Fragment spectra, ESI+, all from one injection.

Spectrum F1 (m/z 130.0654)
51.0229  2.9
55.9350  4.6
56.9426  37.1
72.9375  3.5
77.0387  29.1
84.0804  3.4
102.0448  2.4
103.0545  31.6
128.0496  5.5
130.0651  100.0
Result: The ion is C9H8N+. Possibly formed in the source.
Peak assignments: 130.0651 = precursor; 103.0545 = C8H7+ (loss of HCN); 77.0387 = C6H5+ (loss of C3H3N); 51.0229 = C4H3+ (loss of C5H5N)

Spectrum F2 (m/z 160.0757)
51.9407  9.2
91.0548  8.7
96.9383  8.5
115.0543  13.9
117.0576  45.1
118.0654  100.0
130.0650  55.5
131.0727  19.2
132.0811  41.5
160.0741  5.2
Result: [M+H]+ of C10H9NO; probably Indole-3-acetaldehyde, O=CCc1c[nH]c2ccccc12 or a near isomer. Likely class: Indoles and derivatives.
Ranked candidates for C10H9NO [M+H]+: Indole-3-acetaldehyde, O=CCc1c[nH]c2ccccc12 (0.38); none of these (0.62)
Peak assignments: 160.0741 = precursor; 132.0811 = C9H10N+ (loss of CO); 131.0727 = C9H9N+•; 130.0650 = C9H8N+ (loss of CH2O); 118.0654 = C8H8N+ (loss of C2H2O); 117.0576 = C8H7N+•; 115.0543 = C9H7+ (loss of CH3NO); 91.0548 = C7H7+ (loss of C3H3NO)

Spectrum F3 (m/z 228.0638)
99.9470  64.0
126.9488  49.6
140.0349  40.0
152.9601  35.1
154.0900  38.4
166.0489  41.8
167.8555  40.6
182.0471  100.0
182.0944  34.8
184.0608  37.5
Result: The ion is C11H11NNaO3+. Another ion of the same compound would help confirm this. Some main peaks are unassigned, so the spectrum may be mixed.

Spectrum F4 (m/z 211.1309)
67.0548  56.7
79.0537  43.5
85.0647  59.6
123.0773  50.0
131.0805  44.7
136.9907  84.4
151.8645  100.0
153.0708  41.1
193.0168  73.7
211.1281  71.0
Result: Small ions: 85.0647 C5H9O+, 79.0537 C6H7+.

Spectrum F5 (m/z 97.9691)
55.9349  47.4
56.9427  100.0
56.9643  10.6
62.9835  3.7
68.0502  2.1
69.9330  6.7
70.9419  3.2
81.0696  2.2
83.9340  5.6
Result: Reads as inorganic or metal-containing ion.

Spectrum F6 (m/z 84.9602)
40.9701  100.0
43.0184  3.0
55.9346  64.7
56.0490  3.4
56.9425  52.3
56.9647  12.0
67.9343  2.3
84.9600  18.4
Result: Reads as inorganic or metal-containing ion.

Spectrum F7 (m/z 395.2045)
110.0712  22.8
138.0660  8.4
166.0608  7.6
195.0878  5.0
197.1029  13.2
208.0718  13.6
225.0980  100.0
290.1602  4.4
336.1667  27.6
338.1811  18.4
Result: C17H27N6O5+; most likely C17H26N6O5 as [M+H]+. No structure assigned.
Peak assignments: 338.1811 = C15H24N5O4+ (loss of C2H3NO); 336.1667 = C15H22N5O4+ (loss of C2H5NO); 290.1602 = C14H20N5O2+; 225.0980 = C9H13N4O3+; 208.0718 = C9H10N3O3+; 197.1029 = C8H13N4O2+; 195.0878 = C8H11N4O2+; 166.0608 = C7H8N3O2+; 138.0660 = C6H8N3O+; 110.0712 = C5H8N3+

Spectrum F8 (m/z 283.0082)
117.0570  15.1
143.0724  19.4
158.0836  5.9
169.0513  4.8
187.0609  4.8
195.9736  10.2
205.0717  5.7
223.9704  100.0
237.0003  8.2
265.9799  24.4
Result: Tentatively 5-Bromo-tryptophan, NC(Cc1c[nH]c2ccc(Br)cc12)C(=O)O or a related isomer (C11H11BrN2O2, [M+H]+). Likely class: Indoles and derivatives.
Ranked candidates for C11H11BrN2O2 [M+H]+: 5-Bromo-tryptophan, NC(Cc1c[nH]c2ccc(Br)cc12)C(=O)O (0.22); 2-amino-3-(6-bromo-1H-indol-3-yl)propanoic acid, NC(Cc1c[nH]c2cc(Br)ccc12)C(=O)O (0.18); none of these (0.60)
Peak assignments: 265.9799 = C11H9BrNO2+ (loss of NH3); 223.9704 = C9H7BrNO+ (loss of C2H5NO); 143.0724 = C10H9N+•; 117.0570 = C8H7N+•

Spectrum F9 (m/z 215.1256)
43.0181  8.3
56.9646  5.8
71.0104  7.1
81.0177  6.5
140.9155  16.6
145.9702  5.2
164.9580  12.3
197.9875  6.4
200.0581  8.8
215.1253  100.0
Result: Unassigned.

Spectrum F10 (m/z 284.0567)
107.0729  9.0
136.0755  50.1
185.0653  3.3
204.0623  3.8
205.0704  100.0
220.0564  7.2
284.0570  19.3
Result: Tentatively Cc1c(OCC(F)(F)F)ccnc1CS(C)(=O)=O (C10H12F3NO3S, [M+H]+). Likely class: Pyridines and derivatives.
Ranked candidates for C10H12F3NO3S [M+H]+: Cc1c(OCC(F)(F)F)ccnc1CS(C)(=O)=O (0.56); Cc1c(OCC(F)(F)F)ccnc1CS(=O)CO (0.08); none of these (0.36)
Peak assignments: 284.0570 = precursor; 205.0704 = C9H10F3NO+•; 136.0755 = C8H10NO+

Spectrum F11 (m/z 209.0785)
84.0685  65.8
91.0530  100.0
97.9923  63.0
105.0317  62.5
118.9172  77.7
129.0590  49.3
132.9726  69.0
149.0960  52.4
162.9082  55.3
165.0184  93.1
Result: No confident match or formula.

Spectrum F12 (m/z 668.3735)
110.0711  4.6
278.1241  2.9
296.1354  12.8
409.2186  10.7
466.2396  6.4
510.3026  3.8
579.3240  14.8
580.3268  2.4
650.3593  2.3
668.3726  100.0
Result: C29H50N9O9+; most likely C29H49N9O9 as [M+H]+. No structure assigned. Likely class: Polypeptides.
Peak assignments: 668.3726 = precursor; 650.3593 = C29H48N9O8+ (loss of H2O); 579.3240 = C26H43N8O7+ (loss of C3H7NO2); 510.3026 = C23H40N7O6+; 466.2396 = C20H32N7O6+; 110.0711 = C5H8N3+

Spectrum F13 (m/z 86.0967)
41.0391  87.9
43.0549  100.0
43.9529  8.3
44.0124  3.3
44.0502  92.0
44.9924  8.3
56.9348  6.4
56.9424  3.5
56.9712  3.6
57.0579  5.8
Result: C5H12N+; most likely C5H11N as [M+H]+. No structure assigned.
Ranked candidates for C5H11N [M+H]+: 1-propylaziridine, CCCN1CC1 (0.05); 3-methylbutan-1-imine, CC(C)CC=N (0.05); pentan-2-imine, CCCC(C)=N (0.04); none of these (0.86)
Peak assignments: 44.0502 = C2H6N+ (loss of C3H6); 43.0549 = C3H7+ (loss of C2H5N); 41.0391 = C3H5+ (loss of C2H7N)

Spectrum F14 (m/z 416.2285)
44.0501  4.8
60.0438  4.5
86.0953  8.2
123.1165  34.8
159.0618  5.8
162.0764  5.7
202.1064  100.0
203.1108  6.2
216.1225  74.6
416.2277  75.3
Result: Ion formula probably C20H34NO8+.
Peak assignments: 416.2277 = precursor; 216.1225 = C10H18NO4+; 202.1064 = C9H16NO4+; 162.0764 = C6H12NO4+; 123.1165 = C9H15+; 60.0438 = C2H6NO+; 44.0501 = C2H6N+

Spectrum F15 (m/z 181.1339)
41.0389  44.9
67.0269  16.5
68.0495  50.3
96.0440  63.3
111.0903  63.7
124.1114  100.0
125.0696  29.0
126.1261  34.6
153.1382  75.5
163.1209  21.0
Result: Ion formula probably C10H17N2O+. This spectrum alone may not be enough to confirm it.
Ranked candidates for C10H16N2O [M+H]+: 2-cyano-N-(2-ethylcyclopropyl)-2-methylpropanamide, CCC1CC1NC(=O)C(C)(C)C#N (0.12); 2-cyano-N-(2,2-dimethylcyclopropyl)-2-methylpropanamide, CC(C)(C#N)C(=O)NC1CC1(C)C (0.09); none of these (0.79)
Peak assignments: 153.1382 = C9H17N2+ (loss of CO); 124.1114 = C8H14N+ (loss of C2H3NO); 96.0440 = C5H6NO+ (loss of C5H11N); 68.0495 = C4H6N+; 41.0389 = C3H5+

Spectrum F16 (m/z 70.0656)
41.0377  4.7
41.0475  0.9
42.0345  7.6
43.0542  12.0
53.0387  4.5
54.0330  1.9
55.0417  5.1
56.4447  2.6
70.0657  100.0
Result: C4H8N+; most likely C4H7N as [M+H]+. No structure assigned.
Ranked candidates for C4H7N [M+H]+: 2-methylcyclopropan-1-imine, CC1CC1=N (0.11); none of these (0.89)
Peak assignments: 70.0657 = precursor; 54.0330 = C3H4N+ (loss of CH4); 53.0387 = C4H5+ (loss of NH3); 43.0542 = C3H7+ (loss of HCN); 42.0345 = C2H4N+ (loss of C2H4); 41.0377 = C3H5+ (loss of CH3N)

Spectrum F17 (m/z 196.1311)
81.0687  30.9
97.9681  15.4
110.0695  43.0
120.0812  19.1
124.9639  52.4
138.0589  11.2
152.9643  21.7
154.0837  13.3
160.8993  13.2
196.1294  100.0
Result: Mass differences fit C3H6 to 154.0837. Small ions: 120.0812 C8H10N+. Often a marker: 120.0812 (phenylalanine immonium); isomers are possible.

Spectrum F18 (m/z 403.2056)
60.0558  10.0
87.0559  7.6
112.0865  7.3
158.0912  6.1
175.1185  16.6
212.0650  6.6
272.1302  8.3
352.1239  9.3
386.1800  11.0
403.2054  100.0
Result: Ion formula probably C14H27N8O6+.
Ranked candidates for C14H26N8O6 [M+H]+: Asn-Asn-Arg, NC(=O)CC(N)C(=O)NC(CC(N)=O)C(=O)NC(CCCN=C(N)N)C(=O)O (0.23); Asn-Arg-Asn, NC(=O)CC(N)C(=O)NC(CCCN=C(N)N)C(=O)NC(CC(N)=O)C(=O)O (0.04); none of these (0.73)
Peak assignments: 403.2054 = precursor; 212.0650 = C6H8N6O3+•; 175.1185 = C6H15N4O2+; 112.0865 = C5H10N3+; 87.0559 = C3H7N2O+

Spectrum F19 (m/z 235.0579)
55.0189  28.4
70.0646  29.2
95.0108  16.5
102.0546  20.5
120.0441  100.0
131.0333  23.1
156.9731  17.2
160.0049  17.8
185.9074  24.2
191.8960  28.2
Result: Small ions: 102.0546 C4H8NO2+, 70.0646 C4H8N+. Often a marker: 70.0646 (proline immonium); isomers are possible.

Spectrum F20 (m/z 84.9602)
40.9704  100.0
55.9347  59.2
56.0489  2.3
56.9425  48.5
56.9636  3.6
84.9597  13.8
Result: Reads as inorganic or metal-containing ion.

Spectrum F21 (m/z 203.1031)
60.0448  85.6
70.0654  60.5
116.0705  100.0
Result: [M+H]+ of C8H14N2O4; probably Ser-Pro, NC(CO)C(=O)N1CCCC1C(=O)O or a near isomer.
Ranked candidates for C8H14N2O4 [M+H]+: Ser-Pro, NC(CO)C(=O)N1CCCC1C(=O)O (0.71); none of these (0.29)
Peak assignments: 116.0705 = C5H10NO2+ (loss of C3H5NO2); 70.0654 = C4H8N+; 60.0448 = C2H6NO+

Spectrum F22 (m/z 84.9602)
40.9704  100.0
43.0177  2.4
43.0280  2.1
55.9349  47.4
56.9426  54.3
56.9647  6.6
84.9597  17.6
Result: Reads as inorganic or metal-containing ion.

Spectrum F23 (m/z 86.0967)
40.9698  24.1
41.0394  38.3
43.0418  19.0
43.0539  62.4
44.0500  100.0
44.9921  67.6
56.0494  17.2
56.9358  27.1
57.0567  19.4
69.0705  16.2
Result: Ion formula probably C5H12N+.
Peak assignments: 69.0705 = C5H9+ (loss of NH3); 56.0494 = C3H6N+ (loss of C2H6); 44.0500 = C2H6N+ (loss of C3H6); 43.0539 = C3H7+ (loss of C2H5N); 41.0394 = C3H5+ (loss of C2H7N)

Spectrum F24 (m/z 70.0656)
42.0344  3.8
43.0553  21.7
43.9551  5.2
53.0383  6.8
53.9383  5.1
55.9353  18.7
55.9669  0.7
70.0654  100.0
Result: The ion is C4H8N+. A better scan would help confirm this.

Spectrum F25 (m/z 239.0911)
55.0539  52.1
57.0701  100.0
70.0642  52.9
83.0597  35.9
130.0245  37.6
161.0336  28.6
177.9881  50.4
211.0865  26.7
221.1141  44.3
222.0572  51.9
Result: Small ions: 57.0701 C4H9+, 55.0539 C4H7+.

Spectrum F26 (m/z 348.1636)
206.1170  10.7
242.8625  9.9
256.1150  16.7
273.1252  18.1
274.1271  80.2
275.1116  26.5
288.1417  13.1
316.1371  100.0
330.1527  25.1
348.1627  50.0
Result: Mass differences fit H2O to 330.1527, CH4O to 316.1371, C2H4O2 to 288.1417.

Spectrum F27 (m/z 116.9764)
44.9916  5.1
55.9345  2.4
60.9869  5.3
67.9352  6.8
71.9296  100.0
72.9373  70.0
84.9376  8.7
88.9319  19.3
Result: Reads as inorganic or metal-containing ion.

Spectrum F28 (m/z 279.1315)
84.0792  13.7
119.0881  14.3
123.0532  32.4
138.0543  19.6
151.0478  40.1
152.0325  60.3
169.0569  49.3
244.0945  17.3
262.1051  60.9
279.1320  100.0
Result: Ion formula probably C12H20N2NaO4+. A better scan would help confirm this.
Peak assignments: 279.1320 = precursor; 262.1051 = C12H17NNaO4+ (loss of NH3); 152.0325 = C5H7NNaO3+; 151.0478 = C5H8N2NaO2+; 138.0543 = C7H8NO2+; 123.0532 = C4H8N2NaO+

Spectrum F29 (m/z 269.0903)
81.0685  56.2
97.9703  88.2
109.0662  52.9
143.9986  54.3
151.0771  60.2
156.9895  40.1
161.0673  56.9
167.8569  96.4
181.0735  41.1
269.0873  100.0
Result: Unassigned.

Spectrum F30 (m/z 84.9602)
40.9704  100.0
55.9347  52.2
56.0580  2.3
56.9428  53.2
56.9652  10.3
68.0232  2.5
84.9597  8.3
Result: Reads as inorganic or metal-containing ion.

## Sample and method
Species: Homo sapiens
MS platform: 6545 Q-TOF LC/MS
Dose: 30 uL injection
Data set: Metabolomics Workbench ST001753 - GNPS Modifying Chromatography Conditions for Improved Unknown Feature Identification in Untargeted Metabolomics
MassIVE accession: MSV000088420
